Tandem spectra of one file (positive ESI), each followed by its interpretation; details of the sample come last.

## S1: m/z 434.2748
- [83.0862] 11 (C6H11+)
- [97.1016] 20 (C7H13+)
- [107.0858] 13 (C8H11+)
- [109.1015] 43 (C8H13+)
- [125.0962] 40 (C8H13O+)
- [171.1015] 9 (C9H15O3+)
- [173.1176] 20 (C9H17O3+)
- [189.1121] 47 (C9H17O4+)
- [227.1277] 100 (C12H19O4+)
- [228.1312] 14
- [229.1434] 62 (C12H21O4+)
- [230.1470] 10
- [245.1382] 58 (C12H21O5+)
- [246.1411] 9
- [365.2784] 8
- [366.2811] 9
- [399.2375] 80 (C21H35O7+ (loss of H2O + NH3))
- [400.2413] 22
ID: Likely formula C21H36O8 ([M+NH4]+, ion C21H40NO8+). Observed at 4.4 min.

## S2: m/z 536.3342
- [86.0970] 11 (C5H12N+)
- [89.0602] 4
- [104.1074] 37 (C5H14NO+)
- [107.0871] 3
- [125.0001] 6 (C2H6O4P+)
- [125.0965] 5 (C8H13O+)
- [140.0700] 5 (C7H10NO2+)
- [171.1378] 8 (C10H19O2+)
- [184.0733] 100 (C5H15NO4P+)
- [185.0770] 6
- [518.3233] 16 (C26H49NO7P+ (loss of H2O))
- [519.3295] 8
- [536.3316] 16 (C26H51NO8P+ precursor)
ID: A weak lead: LPC 18:2;O, C26H50NO8P, [M+H]+. Observed at 4.4 min.

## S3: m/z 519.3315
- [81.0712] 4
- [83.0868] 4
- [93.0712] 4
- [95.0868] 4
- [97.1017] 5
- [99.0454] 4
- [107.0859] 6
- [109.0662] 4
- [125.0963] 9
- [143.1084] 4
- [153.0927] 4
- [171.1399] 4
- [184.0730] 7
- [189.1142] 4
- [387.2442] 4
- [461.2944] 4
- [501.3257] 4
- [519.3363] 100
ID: Low-mass fragments fit 125.0963 C8H13O+, 107.0859 C8H11+, 97.1017 C7H13+. No formula scored well. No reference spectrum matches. Observed at 4.4 min.

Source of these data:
Sample origin: Homo sapiens
MS platform: Q Exactive
Preparation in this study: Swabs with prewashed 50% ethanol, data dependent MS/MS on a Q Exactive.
Extract: 50% ethanol swab
Material: skin or object surface swab
Dataset: MS Group 4 Person 4.1 through 4.4
Accession: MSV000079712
